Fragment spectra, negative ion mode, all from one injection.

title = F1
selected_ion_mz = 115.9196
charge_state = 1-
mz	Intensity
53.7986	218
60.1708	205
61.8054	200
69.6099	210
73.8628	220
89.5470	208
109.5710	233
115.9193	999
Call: Likely inorganic or metal-containing ion. A better scan would help confirm this. Estimated probability 0.74. Observed at 14.8 min. Energy setting: 30.

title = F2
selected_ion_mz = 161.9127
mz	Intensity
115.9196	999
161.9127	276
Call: Likely inorganic or metal-containing ion. A better scan would help confirm this. Estimated probability 0.76. Observed at 14.4 min. Energy setting: 30.

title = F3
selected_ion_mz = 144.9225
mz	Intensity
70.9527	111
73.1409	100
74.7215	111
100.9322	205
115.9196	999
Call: Likely inorganic or metal-containing ion. A better scan would help confirm this. Estimated probability 0.75. Observed at 14.6 min. Energy setting: 30.

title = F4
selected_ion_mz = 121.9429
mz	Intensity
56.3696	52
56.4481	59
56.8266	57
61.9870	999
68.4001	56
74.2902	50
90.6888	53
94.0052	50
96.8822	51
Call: Likely inorganic or metal-containing ion. A better scan would help confirm this. Estimated probability 0.76. Observed at 14.7 min. Energy setting: 30.

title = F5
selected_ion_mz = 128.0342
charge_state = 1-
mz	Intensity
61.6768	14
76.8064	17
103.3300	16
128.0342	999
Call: Best ion formula, uncertain: C5H6NO3-. A better scan would help confirm this. Observed at 14.6 min. Energy setting: 30.

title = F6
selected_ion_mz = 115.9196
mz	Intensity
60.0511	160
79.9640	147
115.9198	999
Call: Likely inorganic or metal-containing ion. A better scan would help confirm this. Estimated probability 0.75. Observed at 14.5 min. Energy setting: 30.

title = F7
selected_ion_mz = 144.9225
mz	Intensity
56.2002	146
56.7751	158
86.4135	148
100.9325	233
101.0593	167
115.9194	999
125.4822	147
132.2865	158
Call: Likely inorganic or metal-containing ion. Estimated probability 0.80. Observed at 14.7 min. Energy setting: 30.

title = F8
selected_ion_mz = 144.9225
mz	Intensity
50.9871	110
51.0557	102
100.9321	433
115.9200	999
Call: Likely inorganic or metal-containing ion. A better scan would help confirm this. Estimated probability 0.73. Observed at 14.8 min. Energy setting: 30.

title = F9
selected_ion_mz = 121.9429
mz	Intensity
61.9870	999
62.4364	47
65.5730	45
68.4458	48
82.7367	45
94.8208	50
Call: Likely inorganic or metal-containing ion. A better scan would help confirm this. Estimated probability 0.75. Observed at 14.8 min. Energy setting: 30.

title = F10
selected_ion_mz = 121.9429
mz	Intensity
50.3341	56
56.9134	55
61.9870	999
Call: Likely inorganic or metal-containing ion. A better scan would help confirm this. Estimated probability 0.69. Observed at 14.7 min. Energy setting: 30.

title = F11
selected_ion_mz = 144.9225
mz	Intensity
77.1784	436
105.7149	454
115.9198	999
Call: Likely inorganic or metal-containing ion. A better scan would help confirm this. Estimated probability 0.70. Observed at 14.4 min. Energy setting: 30.

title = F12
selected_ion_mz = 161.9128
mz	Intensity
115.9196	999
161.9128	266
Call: Likely inorganic or metal-containing ion. A better scan would help confirm this. Estimated probability 0.75. Observed at 14.4 min. Energy setting: 30.

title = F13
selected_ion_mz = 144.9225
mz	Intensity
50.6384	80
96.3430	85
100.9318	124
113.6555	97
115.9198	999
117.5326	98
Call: Likely inorganic or metal-containing ion. Estimated probability 0.80. Observed at 14.6 min. Energy setting: 30.

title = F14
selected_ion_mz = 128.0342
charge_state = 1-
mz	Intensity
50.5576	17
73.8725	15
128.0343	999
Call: The ion is C5H6NO3-. A better scan would help confirm this. Observed at 14.3 min. Energy setting: 30.

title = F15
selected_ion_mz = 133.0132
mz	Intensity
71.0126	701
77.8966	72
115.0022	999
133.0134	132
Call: The ion is C4H5O5-. A better scan would help confirm this. Estimated probability 0.93. Observed at 14.5 min. Energy setting: 30.
Peaks: 133.0134 precursor | 115.0022 C4H3O4- (loss of H2O) | 71.0126 C3H3O2- (loss of CH2O3)

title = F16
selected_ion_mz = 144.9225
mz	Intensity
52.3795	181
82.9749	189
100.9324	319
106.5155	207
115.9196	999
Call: Likely inorganic or metal-containing ion. A better scan would help confirm this. Estimated probability 0.74. Observed at 14.5 min. Energy setting: 30.

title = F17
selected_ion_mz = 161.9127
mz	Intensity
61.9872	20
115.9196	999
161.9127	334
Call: Likely inorganic or metal-containing ion. A better scan would help confirm this. Estimated probability 0.74. Observed at 14.3 min. Energy setting: 30.

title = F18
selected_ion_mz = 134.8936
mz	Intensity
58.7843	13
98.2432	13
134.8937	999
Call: Likely inorganic or metal-containing ion. A better scan would help confirm this. Estimated probability 0.65. Observed at 14.4 min. Energy setting: 30.

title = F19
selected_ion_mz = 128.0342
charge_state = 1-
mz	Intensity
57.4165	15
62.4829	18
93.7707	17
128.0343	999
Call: Best ion formula, uncertain: C5H6NO3-. A better scan would help confirm this. Observed at 14.8 min. Energy setting: 30.

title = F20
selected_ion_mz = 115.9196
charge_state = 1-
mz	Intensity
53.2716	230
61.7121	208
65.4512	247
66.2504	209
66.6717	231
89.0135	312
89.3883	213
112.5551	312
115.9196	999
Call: Likely inorganic or metal-containing ion. A better scan would help confirm this. Estimated probability 0.78. Observed at 14.5 min. Energy setting: 30.

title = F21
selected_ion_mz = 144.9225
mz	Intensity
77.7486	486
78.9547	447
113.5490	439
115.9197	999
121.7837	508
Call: Likely inorganic or metal-containing ion. A better scan would help confirm this. Estimated probability 0.74. Observed at 14.3 min. Energy setting: 30.

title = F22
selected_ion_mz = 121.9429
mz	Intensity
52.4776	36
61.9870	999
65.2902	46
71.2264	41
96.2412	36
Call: Likely inorganic or metal-containing ion. A better scan would help confirm this. Estimated probability 0.75. Observed at 14.8 min. Energy setting: 30.

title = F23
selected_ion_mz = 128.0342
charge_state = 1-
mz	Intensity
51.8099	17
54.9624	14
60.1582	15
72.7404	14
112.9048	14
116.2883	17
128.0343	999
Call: Best ion formula, uncertain: C5H6NO3-. A better scan would help confirm this. Observed at 14.8 min. Energy setting: 30.

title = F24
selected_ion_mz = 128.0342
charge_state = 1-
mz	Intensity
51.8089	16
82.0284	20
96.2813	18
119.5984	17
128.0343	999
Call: The ion is C5H6NO3-. A better scan would help confirm this. Observed at 14.7 min. Energy setting: 30.

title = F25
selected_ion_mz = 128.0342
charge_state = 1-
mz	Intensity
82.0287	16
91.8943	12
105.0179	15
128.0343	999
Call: The ion is C5H6NO3-. A better scan would help confirm this. Observed at 14.7 min. Energy setting: 30.

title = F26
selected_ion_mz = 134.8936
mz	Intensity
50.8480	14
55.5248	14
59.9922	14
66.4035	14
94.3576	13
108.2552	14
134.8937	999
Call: Likely inorganic or metal-containing ion. A better scan would help confirm this. Estimated probability 0.69. Observed at 14.6 min. Energy setting: 30.

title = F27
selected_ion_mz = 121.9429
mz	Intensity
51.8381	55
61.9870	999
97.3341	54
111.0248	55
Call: Likely inorganic or metal-containing ion. A better scan would help confirm this. Estimated probability 0.74. Observed at 14.6 min. Energy setting: 30.

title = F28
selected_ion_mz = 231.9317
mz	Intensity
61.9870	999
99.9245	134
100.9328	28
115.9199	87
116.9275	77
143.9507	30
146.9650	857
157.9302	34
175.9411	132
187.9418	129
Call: Likely inorganic or metal-containing ion. Estimated probability 0.80. The spectrum may be mixed. Observed at 14.6 min. Energy setting: 30.

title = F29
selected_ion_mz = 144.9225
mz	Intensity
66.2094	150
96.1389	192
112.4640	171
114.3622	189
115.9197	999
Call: Likely inorganic or metal-containing ion. A better scan would help confirm this. Estimated probability 0.66. Observed at 14.5 min. Energy setting: 30.

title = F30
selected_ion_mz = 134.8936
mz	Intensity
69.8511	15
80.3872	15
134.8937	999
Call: Likely inorganic or metal-containing ion. A better scan would help confirm this. Estimated probability 0.69. Observed at 14.6 min. Energy setting: 30.

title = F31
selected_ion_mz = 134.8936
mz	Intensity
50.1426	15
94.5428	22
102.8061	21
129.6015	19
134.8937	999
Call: Likely inorganic or metal-containing ion. A better scan would help confirm this. Estimated probability 0.67. Observed at 14.8 min. Energy setting: 30.

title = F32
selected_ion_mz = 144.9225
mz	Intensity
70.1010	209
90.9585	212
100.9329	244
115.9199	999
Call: Likely inorganic or metal-containing ion. Estimated probability 0.65. Observed at 14.4 min. Energy setting: 30.

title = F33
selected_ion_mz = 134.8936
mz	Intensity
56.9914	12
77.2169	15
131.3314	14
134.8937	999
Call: Likely inorganic or metal-containing ion. A better scan would help confirm this. Estimated probability 0.67. Observed at 14.5 min. Energy setting: 30.

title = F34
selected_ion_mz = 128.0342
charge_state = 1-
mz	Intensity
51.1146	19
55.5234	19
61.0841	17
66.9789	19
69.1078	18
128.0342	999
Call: The ion is C5H6NO3-. A better scan would help confirm this. Observed at 14.4 min. Energy setting: 30.

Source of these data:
Species: Arabidopsis thaliana
Mass spectrometer: Thermo Q Exactive HF hybrid Orbitrap
Method: HILIC amide, negative mode
Material: plant tissue
Study: Arabidopsis Nit1 knockout metabolomics
Repository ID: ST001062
